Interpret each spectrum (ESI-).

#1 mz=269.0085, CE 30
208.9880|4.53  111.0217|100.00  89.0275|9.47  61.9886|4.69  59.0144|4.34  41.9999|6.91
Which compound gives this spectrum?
Tentative formulas, best first: C6H11N2O6P2- 0.09. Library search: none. Retention time: 88 s.

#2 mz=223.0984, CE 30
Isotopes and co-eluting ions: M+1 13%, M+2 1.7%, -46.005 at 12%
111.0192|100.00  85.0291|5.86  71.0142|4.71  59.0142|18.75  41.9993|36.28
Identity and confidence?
The ion is C12H15O4-. This scan alone may not settle the call. Some main peaks are unassigned, so the spectrum may be mixed. Retention time: 87 s.

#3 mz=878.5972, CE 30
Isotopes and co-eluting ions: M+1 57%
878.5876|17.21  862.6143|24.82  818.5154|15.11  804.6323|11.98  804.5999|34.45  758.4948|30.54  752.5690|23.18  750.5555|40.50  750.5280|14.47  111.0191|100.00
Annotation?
Mass differences fit C2H2O3 to 804.5999. Low-mass fragments fit 111.0191 C4H3N2O2-. No formula scored well. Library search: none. Retention time: 84 s.

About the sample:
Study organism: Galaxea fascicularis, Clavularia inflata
Mass spectrometer: ABI Sciex 6600 TripleTOF
Run details: material: whole coral holobiont; time: 72 h; treatment: heat stress (33 °C); method: HILIC, negative mode; chromatography: HILIC; ACQUITY UPLC BEH Amide (100 x 2.1mm,1.7um)
Project: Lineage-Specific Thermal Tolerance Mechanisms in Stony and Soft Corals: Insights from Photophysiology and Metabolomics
